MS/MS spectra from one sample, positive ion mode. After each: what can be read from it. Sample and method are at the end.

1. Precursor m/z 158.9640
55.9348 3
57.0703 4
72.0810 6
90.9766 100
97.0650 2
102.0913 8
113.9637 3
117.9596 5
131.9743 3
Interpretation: Likely inorganic or metal-containing ion. Retention time: 6.3 min.

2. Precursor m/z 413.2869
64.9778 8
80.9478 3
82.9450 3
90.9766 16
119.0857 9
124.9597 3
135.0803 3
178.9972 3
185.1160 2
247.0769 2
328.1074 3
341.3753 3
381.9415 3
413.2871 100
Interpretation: Ion formula C21H42NaO6+; adduct and structure open. Another ion of the same compound would help confirm this. Retention time: 6.1 min.

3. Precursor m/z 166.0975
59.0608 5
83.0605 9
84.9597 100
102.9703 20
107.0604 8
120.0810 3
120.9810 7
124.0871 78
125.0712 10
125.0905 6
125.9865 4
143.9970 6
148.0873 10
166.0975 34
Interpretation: C8H12N3O+; most likely C8H11N3O as [M+H]+. No structure assigned. Retention time: 6.3 min.

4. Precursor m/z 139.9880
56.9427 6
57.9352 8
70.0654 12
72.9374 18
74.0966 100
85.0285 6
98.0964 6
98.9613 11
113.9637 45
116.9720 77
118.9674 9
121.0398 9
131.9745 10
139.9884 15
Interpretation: Likely inorganic or metal-containing ion. Retention time: 6.2 min.

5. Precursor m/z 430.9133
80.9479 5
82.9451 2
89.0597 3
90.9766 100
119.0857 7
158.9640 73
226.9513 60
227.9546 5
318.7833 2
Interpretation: Probably not a sample metabolite as such: salt cluster ion, C6H6O12Na7+. Retention time: 6.1 min.

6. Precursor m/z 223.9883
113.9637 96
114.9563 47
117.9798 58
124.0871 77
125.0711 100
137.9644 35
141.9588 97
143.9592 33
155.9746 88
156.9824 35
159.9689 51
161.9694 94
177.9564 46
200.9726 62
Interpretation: Likely inorganic or metal-containing ion. Retention time: 6.4 min.

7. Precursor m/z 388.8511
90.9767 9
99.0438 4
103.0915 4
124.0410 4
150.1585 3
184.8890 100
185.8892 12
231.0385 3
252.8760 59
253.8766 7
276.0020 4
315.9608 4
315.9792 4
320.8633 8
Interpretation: Likely inorganic or metal-containing ion. Retention time: 6.4 min.

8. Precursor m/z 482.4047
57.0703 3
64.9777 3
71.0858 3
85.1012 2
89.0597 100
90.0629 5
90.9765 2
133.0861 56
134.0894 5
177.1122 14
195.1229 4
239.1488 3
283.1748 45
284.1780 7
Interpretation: C25H56NO7+; most likely C25H52O7 as [M+NH4]+. No structure assigned. Retention time: 6.3 min.
Possible structures for C25H52O7 [M+NH4]+ (probability): CCCCCCCCCCCCCOCCOCCOCCOCCOCCOCCO (27%); CCCCCCCCCCCC(C)OCCOCCOCCOCCOCCOCCO (in silico) (8%); something else (65%)
Peak formulas, by exact mass: 283.1748 = C12H27O7+; 195.1229 = C8H19O5+

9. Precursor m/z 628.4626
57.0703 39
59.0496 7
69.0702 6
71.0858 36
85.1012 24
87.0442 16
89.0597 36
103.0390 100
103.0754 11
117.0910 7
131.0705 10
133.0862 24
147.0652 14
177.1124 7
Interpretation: [M+NH4]+ of C31H62O11; a weak lead is CCCCCCCCCCCCCOCCOCCOCCOCCOCCOCCOCCOCCOCC(=O)O or something close to it. Likely class: Carboxylic acids and derivatives. Retention time: 5.9 min.
Possible structures for C31H62O11 [M+NH4]+ (probability): CCCCCCCCCCCCCOCCOCCOCCOCCOCCOCCOCCOCCOCC(=O)O (57%); something else (43%)
Peak formulas, by exact mass: 177.1124 = C8H17O4+; 147.0652 = C6H11O4+; 133.0862 = C6H13O3+; 131.0705 = C6H11O3+; 117.0910 = C6H13O2+; 103.0754 = C5H11O2+; 103.0390 = C4H7O3+; 89.0597 = C4H9O2+; 87.0442 = C4H7O2+; 85.1012 = C6H13+; 71.0858 = C5H11+; 69.0702 = C5H9+; 59.0496 = C3H7O+; 57.0703 = C4H9+

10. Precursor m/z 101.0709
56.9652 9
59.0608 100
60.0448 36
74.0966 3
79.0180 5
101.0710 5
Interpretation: Tentative composition C4H9N2O+. Retention time: 6.3 min.
Peak formulas, by exact mass: 101.0710 = precursor; 60.0448 = C2H6NO+; 59.0608 = C2H7N2+

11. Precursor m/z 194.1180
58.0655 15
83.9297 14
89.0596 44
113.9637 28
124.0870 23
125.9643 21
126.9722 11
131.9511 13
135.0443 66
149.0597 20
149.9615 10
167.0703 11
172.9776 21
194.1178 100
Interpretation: Ion formula C11H16NO2+; adduct and structure open. A better scan would help confirm this. Retention time: 6.2 min.

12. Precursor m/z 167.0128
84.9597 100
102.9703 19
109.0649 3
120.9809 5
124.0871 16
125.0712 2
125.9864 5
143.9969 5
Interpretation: Probably not a sample metabolite as such: calcium adduct ion, CaC5H7N2O2+. Retention time: 5.9 min.

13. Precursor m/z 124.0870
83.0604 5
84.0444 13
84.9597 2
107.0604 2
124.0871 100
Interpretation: Tentative composition C6H10N3+. Retention time: 6.3 min.

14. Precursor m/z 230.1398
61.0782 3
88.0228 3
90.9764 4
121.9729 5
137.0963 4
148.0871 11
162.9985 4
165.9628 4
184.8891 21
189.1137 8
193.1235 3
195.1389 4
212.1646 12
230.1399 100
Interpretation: Tentative composition C12H16N5+. This spectrum alone may not be enough to confirm it. Retention time: 6.2 min.

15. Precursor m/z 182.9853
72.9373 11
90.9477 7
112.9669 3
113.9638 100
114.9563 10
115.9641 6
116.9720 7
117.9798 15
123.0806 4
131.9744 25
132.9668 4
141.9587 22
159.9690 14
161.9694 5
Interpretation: Likely inorganic or metal-containing ion. Retention time: 6.0 min.

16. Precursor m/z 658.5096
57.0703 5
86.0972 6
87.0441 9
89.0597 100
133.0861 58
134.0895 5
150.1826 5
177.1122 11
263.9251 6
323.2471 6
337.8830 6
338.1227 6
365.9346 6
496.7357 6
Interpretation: C33H72NO11+; most likely C33H68O11 as [M+NH4]+. No structure assigned. Retention time: 6.2 min.
Possible structures for C33H68O11 [M+NH4]+ (probability): C13-Alcohol-10-ethoxylate, CCCCCCCCCCCCCOCCOCCOCCOCCOCCOCCOCCOCCOCCOCCO (22%); CCCCCCCCCCCC(C)OCCOCCOCCOCCOCCOCCOCCOCCOCCOCCO (20%); CC(C)CCCCCCCCCCOCCOCCOCCOCCOCCOCCOCCOCCOCCOCCO (5%); something else (53%)
Peak formulas, by exact mass: 177.1122 = C8H17O4+; 133.0861 = C6H13O3+; 89.0597 = C4H9O2+; 87.0441 = C4H7O2+; 57.0703 = C4H9+

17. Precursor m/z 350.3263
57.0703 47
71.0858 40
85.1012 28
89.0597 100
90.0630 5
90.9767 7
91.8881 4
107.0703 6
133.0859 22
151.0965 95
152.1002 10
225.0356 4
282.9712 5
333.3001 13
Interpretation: [M+NH4]+ of C19H40O4; a weak lead is 2-[2-(2-tridecoxyethoxy)ethoxy]ethanol, CCCCCCCCCCCCCOCCOCCOCCO or something close to it. Retention time: 6.3 min.
Possible structures for C19H40O4 [M+NH4]+ (probability): 2-[2-(2-tridecoxyethoxy)ethoxy]ethanol, CCCCCCCCCCCCCOCCOCCOCCO (58%); 2-[2-[2-(11-methyldodecoxy)ethoxy]ethoxy]ethanol, CC(C)CCCCCCCCCCOCCOCCOCCO (7%); something else (35%)
Peak formulas, by exact mass: 333.3001 = C19H41O4+; 151.0965 = C6H15O4+; 107.0703 = C4H11O3+; 85.1012 = C6H13+; 71.0858 = C5H11+; 57.0703 = C4H9+

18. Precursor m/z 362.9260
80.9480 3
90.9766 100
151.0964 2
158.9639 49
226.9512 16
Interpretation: Probably not a sample metabolite as such: salt cluster ion, C5H5O10Na6+. Retention time: 6.4 min.

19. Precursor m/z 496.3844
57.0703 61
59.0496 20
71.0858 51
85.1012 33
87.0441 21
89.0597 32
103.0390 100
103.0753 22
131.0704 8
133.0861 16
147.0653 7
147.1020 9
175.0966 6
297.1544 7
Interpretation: [M+NH4]+ of C25H50O8; a weak lead is CCCCCCCCCCCCCOCCOCCOCCOCCOCCOCC(=O)O or something close to it. Retention time: 6.0 min.
Possible structures for C25H50O8 [M+NH4]+ (probability): CCCCCCCCCCCCCOCCOCCOCCOCCOCCOCC(=O)O (59%); something else (41%)
Peak formulas, by exact mass: 297.1544 = C12H25O8+; 175.0966 = C8H15O4+; 147.1020 = C7H15O3+; 147.0653 = C6H11O4+; 133.0861 = C6H13O3+; 131.0704 = C6H11O3+; 103.0753 = C5H11O2+; 103.0390 = C4H7O3+; 89.0597 = C4H9O2+; 87.0441 = C4H7O2+; 85.1012 = C6H13+; 71.0858 = C5H11+; 59.0496 = C3H7O+; 57.0703 = C4H9+

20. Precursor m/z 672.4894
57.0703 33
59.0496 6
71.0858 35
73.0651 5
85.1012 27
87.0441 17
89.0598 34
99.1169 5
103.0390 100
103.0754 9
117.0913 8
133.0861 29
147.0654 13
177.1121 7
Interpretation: [M+NH4]+ of C33H66O12; a weak lead is CCCCCCCCCCCCCOCCOCCOCCOCCOCCOCCOCCOCCOCCOCC(=O)O or something close to it. Retention time: 5.9 min.
Possible structures for C33H66O12 [M+NH4]+ (probability): CCCCCCCCCCCCCOCCOCCOCCOCCOCCOCCOCCOCCOCCOCC(=O)O (52%); something else (48%)
Peak formulas, by exact mass: 177.1121 = C8H17O4+; 147.0654 = C6H11O4+; 133.0861 = C6H13O3+; 117.0913 = C6H13O2+; 103.0754 = C5H11O2+; 103.0390 = C4H7O3+; 99.1169 = C7H15+; 89.0598 = C4H9O2+; 87.0441 = C4H7O2+; 85.1012 = C6H13+; 73.0651 = C4H9O+; 71.0858 = C5H11+; 59.0496 = C3H7O+; 57.0703 = C4H9+

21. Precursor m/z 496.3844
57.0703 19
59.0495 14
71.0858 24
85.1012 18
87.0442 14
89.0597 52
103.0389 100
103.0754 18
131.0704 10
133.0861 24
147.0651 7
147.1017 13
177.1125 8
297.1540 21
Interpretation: [M+NH4]+ of C25H50O8; a weak lead is CCCCCCCCCCCCCOCCOCCOCCOCCOCCOCC(=O)O or something close to it. Retention time: 6.3 min.
Possible structures for C25H50O8 [M+NH4]+ (probability): CCCCCCCCCCCCCOCCOCCOCCOCCOCCOCC(=O)O (59%); something else (41%)
Peak formulas, by exact mass: 297.1540 = C12H25O8+; 177.1125 = C8H17O4+; 147.1017 = C7H15O3+; 147.0651 = C6H11O4+; 133.0861 = C6H13O3+; 131.0704 = C6H11O3+; 103.0754 = C5H11O2+; 103.0389 = C4H7O3+; 89.0597 = C4H9O2+; 87.0442 = C4H7O2+; 85.1012 = C6H13+; 71.0858 = C5H11+; 59.0495 = C3H7O+; 57.0703 = C4H9+

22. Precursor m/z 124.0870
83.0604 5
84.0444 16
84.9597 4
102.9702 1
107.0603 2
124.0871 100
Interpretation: Tentative composition C6H10N3+. Retention time: 6.2 min.

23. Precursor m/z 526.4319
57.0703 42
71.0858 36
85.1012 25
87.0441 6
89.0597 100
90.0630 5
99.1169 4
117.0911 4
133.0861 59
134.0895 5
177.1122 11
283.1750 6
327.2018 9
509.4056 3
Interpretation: [M+NH4]+ of C27H56O8; a weak lead is CCCCCCCCCCCCCOCCOCCOCCOCCOCCOCCOCCO or something close to it. Likely class: Organooxygen compounds. Retention time: 6.1 min.
Possible structures for C27H56O8 [M+NH4]+ (probability): CCCCCCCCCCCCCOCCOCCOCCOCCOCCOCCOCCO (69%); CC(C)CCCCCCCCCCOCCOCCOCCOCCOCCOCCOCCO (4%); something else (27%)
Peak formulas, by exact mass: 327.2018 = C14H31O8+; 283.1750 = C12H27O7+; 99.1169 = C7H15+; 87.0441 = C4H7O2+; 85.1012 = C6H13+; 71.0858 = C5H11+; 57.0703 = C4H9+

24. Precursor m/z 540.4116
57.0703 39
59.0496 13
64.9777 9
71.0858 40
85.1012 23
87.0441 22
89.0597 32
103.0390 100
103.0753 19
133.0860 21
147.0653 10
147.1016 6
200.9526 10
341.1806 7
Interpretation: [M+NH4]+ of C27H54O9; a weak lead is CCCCCCCCCCCCCOCCOCCOCCOCCOCCOCCOCC(=O)O or something close to it. Likely class: Carboxylic acids and derivatives. Retention time: 6.0 min.
Possible structures for C27H54O9 [M+NH4]+ (probability): CCCCCCCCCCCCCOCCOCCOCCOCCOCCOCCOCC(=O)O (67%); something else (33%)
Peak formulas, by exact mass: 341.1806 = C14H29O9+; 147.1016 = C7H15O3+; 147.0653 = C6H11O4+; 133.0860 = C6H13O3+; 103.0753 = C5H11O2+; 103.0390 = C4H7O3+; 89.0597 = C4H9O2+; 87.0441 = C4H7O2+; 85.1012 = C6H13+; 71.0858 = C5H11+; 59.0496 = C3H7O+; 57.0703 = C4H9+

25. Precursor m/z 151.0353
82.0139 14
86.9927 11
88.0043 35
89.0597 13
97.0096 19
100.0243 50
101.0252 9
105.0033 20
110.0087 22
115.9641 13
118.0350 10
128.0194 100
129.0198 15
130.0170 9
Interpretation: Probably not a sample metabolite as such: magnesium adduct ion, MgC5H7N2O2+. A better scan would help confirm this. Retention time: 6.0 min.

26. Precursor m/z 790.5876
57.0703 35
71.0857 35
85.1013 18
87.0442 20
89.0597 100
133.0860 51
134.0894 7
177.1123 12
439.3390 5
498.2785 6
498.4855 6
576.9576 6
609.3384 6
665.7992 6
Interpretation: C39H84NO14+; most likely C39H80O14 as [M+NH4]+. No structure assigned. Retention time: 6.0 min.
Possible structures for C39H80O14 [M+NH4]+ (probability): CCCCCCCCCCCCCOCCOCCOCCOCCOCCOCCOCCOCCOCCOCCOCCOCCOCCO (26%); CC(C)CCCCCCCCCCOCCOCCOCCOCCOCCOCCOCCOCCOCCOCCOCCOCCOCCO (5%); something else (69%)
Peak formulas, by exact mass: 177.1123 = C8H17O4+; 133.0860 = C6H13O3+; 89.0597 = C4H9O2+; 87.0442 = C4H7O2+; 85.1013 = C6H13+; 71.0857 = C5H11+; 57.0703 = C4H9+

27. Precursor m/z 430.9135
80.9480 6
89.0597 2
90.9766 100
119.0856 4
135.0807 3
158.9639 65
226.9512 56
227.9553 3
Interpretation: Probably not a sample metabolite as such: salt cluster ion, C6H6O12Na7+. Retention time: 6.2 min.

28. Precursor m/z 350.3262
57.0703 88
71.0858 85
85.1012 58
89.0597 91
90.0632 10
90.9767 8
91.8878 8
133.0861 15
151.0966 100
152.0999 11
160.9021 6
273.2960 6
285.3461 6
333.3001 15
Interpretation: [M+NH4]+ of C19H40O4; a weak lead is 2-[2-(2-tridecoxyethoxy)ethoxy]ethanol, CCCCCCCCCCCCCOCCOCCOCCO or something close to it. Retention time: 6.1 min.
Possible structures for C19H40O4 [M+NH4]+ (probability): 2-[2-(2-tridecoxyethoxy)ethoxy]ethanol, CCCCCCCCCCCCCOCCOCCOCCO (57%); 2-[2-[2-(11-methyldodecoxy)ethoxy]ethoxy]ethanol, CC(C)CCCCCCCCCCOCCOCCOCCO (7%); something else (36%)
Peak formulas, by exact mass: 333.3001 = C19H41O4+; 151.0966 = C6H15O4+; 85.1012 = C6H13+; 71.0858 = C5H11+; 57.0703 = C4H9+

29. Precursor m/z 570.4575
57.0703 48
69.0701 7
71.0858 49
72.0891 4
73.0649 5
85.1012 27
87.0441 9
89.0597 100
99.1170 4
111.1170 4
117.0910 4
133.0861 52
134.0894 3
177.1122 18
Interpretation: [M+NH4]+ of C29H60O9; a weak lead is CCCCCCCCCCCCCOCCOCCOCCOCCOCCOCCOCCOCCO or something close to it. Retention time: 5.9 min.
Possible structures for C29H60O9 [M+NH4]+ (probability): CCCCCCCCCCCCCOCCOCCOCCOCCOCCOCCOCCOCCO (41%); CC(C)CCCCCCCCCCOCCOCCOCCOCCOCCOCCOCCOCCO (10%); something else (49%)
Peak formulas, by exact mass: 177.1122 = C8H17O4+; 133.0861 = C6H13O3+; 117.0910 = C6H13O2+; 99.1170 = C7H15+; 89.0597 = C4H9O2+; 87.0441 = C4H7O2+; 85.1012 = C6H13+; 73.0649 = C4H9O+; 71.0858 = C5H11+; 69.0701 = C5H9+; 57.0703 = C4H9+

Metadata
Sample origin: Homo sapiens
Acquired on: Q Exactive
This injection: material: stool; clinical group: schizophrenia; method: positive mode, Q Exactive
Project: Schizophrenia and aging study
